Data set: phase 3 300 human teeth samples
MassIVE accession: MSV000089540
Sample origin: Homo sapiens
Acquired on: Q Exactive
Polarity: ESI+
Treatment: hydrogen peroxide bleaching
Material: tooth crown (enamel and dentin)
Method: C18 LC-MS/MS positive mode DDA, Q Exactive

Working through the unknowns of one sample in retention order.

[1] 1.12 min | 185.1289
[70.0656, 29] C4H8N+ | [72.0812, 30] C4H10N+ | [73.0846, 12] | [81.0702, 18] C6H9+ | [86.0964, 14] C5H12N+ (loss of C4H5NO2) | [109.0651, 100] C7H9O+ (loss of C2H8N2O) | [111.0807, 26] C7H11O+ (loss of C2H6N2O) | [123.0809, 29] | [125.0964, 27] C8H13O+ (loss of CH4N2O) | [130.0866, 42] C6H12NO2+ (loss of C3H5N) | [140.0709, 25] C7H10NO2+ (loss of C2H7N) | [143.1179, 13] C7H15N2O+ (loss of C2H2O) | [153.0911, 20] | [163.9403, 12]
What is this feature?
Ion formula probably C9H17N2O2+.

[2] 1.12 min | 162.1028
[57.9475, 1] | [65.0987, 1] | [66.9721, 1] | [84.9597, 1] | [92.0154, 1] | [94.0652, 4] C6H8N+ (loss of C3H4N2) | [105.0337, 5] | [108.8760, 1] | [121.0765, 11] C7H9N2+ (loss of C2H3N) | [135.0919, 3] C8H11N2+ (loss of HCN) | [162.1028, 100] C9H12N3+ (precursor)
What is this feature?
Ion formula probably C9H12N3+.

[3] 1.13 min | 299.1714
[70.0655, 54] C4H8N+ | [72.0812, 27] C4H10N+ | [75.0556, 100] C2H7N2O+ | [84.0448, 12] C4H6NO+ | [86.0966, 54] C5H12N+ | [98.0601, 16] C5H8NO+ | [112.0759, 14] C6H10NO+ | [126.0553, 23] C6H8NO2+ | [129.0661, 18] C5H9N2O2+ | [129.1030, 17] C6H13N2O+ | [140.0710, 14] C7H10NO2+ | [143.1185, 15] C7H15N2O+ | [197.1291, 99] C10H17N2O2+ | [225.1237, 14] C11H17N2O3+ (loss of C2H6N2O)
What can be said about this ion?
Likely formula C13H22N4O4 ([M+H]+, ion C13H23N4O4+).

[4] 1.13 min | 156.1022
[69.0702, 10] C5H9+ (loss of C3H5NO2) | [70.0655, 25] C4H8N+ (loss of C4H6O2) | [83.0495, 10] C5H7O+ (loss of C3H7NO) | [97.0650, 12] C6H9O+ (loss of C2H5NO) | [98.0602, 100] C5H8NO+ (loss of C3H6O) | [99.0440, 11] C5H7O2+ (loss of C3H7N) | [106.9922, 27] | [112.0759, 18] C6H10NO+ (loss of C2H4O) | [114.0917, 16] C6H12NO+ (loss of C2H2O) | [116.1073, 10] | [125.0030, 16] | [128.9513, 17] | [140.0706, 9] C7H10NO2+ (loss of CH4) | [140.1072, 25]
What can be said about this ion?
Likely formula C8H13NO2 ([M+H]+, ion C8H14NO2+).

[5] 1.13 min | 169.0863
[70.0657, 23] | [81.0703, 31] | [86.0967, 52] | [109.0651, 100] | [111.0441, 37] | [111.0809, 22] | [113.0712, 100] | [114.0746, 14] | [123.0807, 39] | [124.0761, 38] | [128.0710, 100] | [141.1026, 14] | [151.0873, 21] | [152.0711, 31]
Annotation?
Neutral losses: C2H4O2 to 109.0651. Low-mass fragments fit 128.0710 C6H10NO2+, 124.0761 C7H10NO+, 113.0712 C5H9N2O+, 111.0809 C7H11O+, 111.0441 C6H7O2+, 109.0651 C7H9O+, 81.0703 C6H9+. No confident formula. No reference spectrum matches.

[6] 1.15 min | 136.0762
[77.0161, 1] | [80.0497, 7] C5H6N+ (loss of C3H4O) | [91.0545, 3] C7H7+ (loss of CH3NO) | [93.9813, 1] | [94.0654, 5] C6H8N+ (loss of C2H2O) | [95.0606, 15] | [108.0450, 3] C6H6NO+ (loss of C2H4) | [108.0808, 4] C7H10N+ (loss of CO) | [109.0765, 2] | [118.0653, 5] C8H8N+ (loss of H2O) | [136.0762, 100] C8H10NO+ (precursor)
What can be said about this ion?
The ion is C8H10NO+.

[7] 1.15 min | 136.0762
[68.0498, 67] C4H6N+ (loss of C4H4O) | [94.0651, 48] C6H8N+ (loss of C2H2O) | [95.0606, 54] | [96.0809, 100] | [110.0606, 43] C6H8NO+ (loss of C2H2) | [110.0967, 51] | [111.0918, 52] | [134.0113, 27]
Best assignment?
Ion formula probably C8H10NO+.

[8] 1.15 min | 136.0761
[68.0498, 6] C4H6N+ (loss of C4H4O) | [80.0496, 7] C5H6N+ (loss of C3H4O) | [81.0451, 3] | [91.0546, 2] C7H7+ (loss of CH3NO) | [94.0652, 6] C6H8N+ (loss of C2H2O) | [95.0606, 21] | [95.0856, 3] | [96.0809, 3] | [108.0446, 5] C6H6NO+ (loss of C2H4) | [108.0807, 4] C7H10N+ (loss of CO) | [109.0763, 6] | [110.0605, 2] C6H8NO+ (loss of C2H2) | [118.0653, 5] C8H8N+ (loss of H2O) | [136.0762, 100] C8H10NO+ (precursor)
What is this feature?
The ion is C8H10NO+.
